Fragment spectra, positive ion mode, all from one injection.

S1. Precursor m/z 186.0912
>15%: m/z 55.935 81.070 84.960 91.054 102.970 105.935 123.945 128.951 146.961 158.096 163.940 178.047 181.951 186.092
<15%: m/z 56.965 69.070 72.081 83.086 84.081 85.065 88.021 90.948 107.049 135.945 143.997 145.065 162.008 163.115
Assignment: Likely formula C12H11NO ([M+H]+, ion C12H12NO+). Much of the strong signal is not assigned to this ion. RT 3.3 min.

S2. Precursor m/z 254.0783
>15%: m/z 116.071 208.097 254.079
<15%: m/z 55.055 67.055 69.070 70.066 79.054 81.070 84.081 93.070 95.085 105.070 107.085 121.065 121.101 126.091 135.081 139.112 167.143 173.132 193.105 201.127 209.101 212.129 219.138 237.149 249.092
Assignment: Ion formula probably C13H13NNaO3+. Another ion of the same compound would help confirm this. RT 3.2 min.

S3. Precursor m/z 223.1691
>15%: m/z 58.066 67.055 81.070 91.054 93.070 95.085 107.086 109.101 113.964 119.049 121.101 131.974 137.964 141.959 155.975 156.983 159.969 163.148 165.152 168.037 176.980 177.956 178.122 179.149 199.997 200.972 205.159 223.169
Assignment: Ion formula C14H23O2+; adduct and structure open. A better scan would help confirm this. Much of the strong signal is not assigned to this ion. RT 3.2 min.

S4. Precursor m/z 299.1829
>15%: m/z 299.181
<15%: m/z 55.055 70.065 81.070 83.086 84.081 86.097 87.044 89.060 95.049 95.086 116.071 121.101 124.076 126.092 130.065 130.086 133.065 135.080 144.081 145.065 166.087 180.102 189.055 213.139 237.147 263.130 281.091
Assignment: By mass alone: 144.081 C10H10N+, 130.065 C9H8N+, 126.092 C7H12NO+, 124.076 C7H10NO+, 121.101 C9H13+, 95.086 C7H11+, 95.049 C6H7O+, 89.060 C4H9O2+, 87.044 C4H7O2+, 86.097 C5H12N+, 84.081 C5H10N+, 83.086 C6H11+, 81.070 C6H9+, 70.065 C4H8N+, 55.055 C4H7+. RT 3.2 min.

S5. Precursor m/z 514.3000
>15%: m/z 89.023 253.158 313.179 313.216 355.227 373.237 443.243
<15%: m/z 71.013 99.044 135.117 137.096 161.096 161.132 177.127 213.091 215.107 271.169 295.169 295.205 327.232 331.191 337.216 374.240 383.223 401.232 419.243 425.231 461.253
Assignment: By mass alone: 161.132 C12H17+, 135.117 C10H15+, 99.044 C5H7O2+, 89.023 C3H5O3+, 71.013 C3H3O2+. RT 3.5 min.

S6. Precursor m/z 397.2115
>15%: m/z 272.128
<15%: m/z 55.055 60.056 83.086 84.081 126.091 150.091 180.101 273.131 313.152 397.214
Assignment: Ion formula probably C23H29N2O4+. Confidence 0.67. RT 3.4 min.
Peaks:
55.055 C4H7+
83.086 C6H11+
126.091 C7H12NO+
272.128 C16H18NO3+ loss of C7H11NO
397.214 C23H29N2O4+ (precursor)

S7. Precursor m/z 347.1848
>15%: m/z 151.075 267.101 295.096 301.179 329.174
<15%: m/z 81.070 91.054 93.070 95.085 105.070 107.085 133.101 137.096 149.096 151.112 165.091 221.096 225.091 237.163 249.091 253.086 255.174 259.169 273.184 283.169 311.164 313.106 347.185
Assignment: Ion formula C20H27O5+; adduct and structure open. Confidence 1.00. RT 3.4 min.
Peaks:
81.070 C6H9+
91.054 C7H7+
93.070 C7H9+
95.085 C7H11+
105.070 C8H9+
107.085 C8H11+
133.101 C10H13+
137.096 C9H13O+
149.096 C10H13O+ loss of C10H14O4
151.075 C9H11O2+ loss of C11H16O3
151.112 C10H15O+ loss of C10H12O4
165.091 C10H13O2+ loss of C10H14O3
249.091 C17H13O2+ loss of C3H14O3
255.174 C18H23O+ loss of C2H4O4
259.169 C17H23O2+ loss of C3H4O3
267.101 C17H15O3+ loss of C3H12O2
273.184 C18H25O2+ loss of C2H2O3
283.169 C19H23O2+ loss of CH2O2 + H2O
301.179 C19H25O3+ loss of CH2O2
311.164 C20H23O3+ loss of 2 H2O
329.174 C20H25O4+ loss of H2O
347.185 C20H27O5+ (precursor)

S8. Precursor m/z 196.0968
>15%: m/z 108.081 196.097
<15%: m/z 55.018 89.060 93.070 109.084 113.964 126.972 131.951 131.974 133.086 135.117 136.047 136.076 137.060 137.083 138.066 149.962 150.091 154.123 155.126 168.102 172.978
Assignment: Likely formula C10H13NO3 ([M+H]+, ion C10H14NO3+). Confidence 0.83. RT 3.2 min.
Peaks:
89.060 C4H9O2+ loss of C6H5NO
93.070 C7H9+ loss of C3H5NO3
108.081 C7H10N+ loss of C3H4O3
136.076 C8H10NO+ loss of C2H4O2
150.091 C9H12NO+ loss of CH2O2
168.102 C9H14NO2+ loss of CO
196.097 C10H14NO3+ (precursor)
Structure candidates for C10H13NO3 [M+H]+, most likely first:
3-(5-formyl-2,4-dimethyl-1H-pyrrol-3-yl)propanoic acid, Cc1[nH]c(C=O)c(C)c1CCC(=O)O: 50%
methyl 3-(2-formyl-4-methyl-1H-pyrrol-3-yl)propanoate, COC(=O)CCc1c(C)c[nH]c1C=O: 7%
3-(4-ethyl-5-formyl-1H-pyrrol-3-yl)propanoic acid, CCc1c(CCC(=O)O)c[nH]c1C=O: 6%
other: 37%

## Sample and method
Species: Homo sapiens
Mass spectrometer: Q Exactive
Material: stool
Method: C18 RP UHPLC positive, Q Exactive
Treatment: stored dry (no buffer)
Data set: Neurogerm Core buffer-stored samples.
Tags: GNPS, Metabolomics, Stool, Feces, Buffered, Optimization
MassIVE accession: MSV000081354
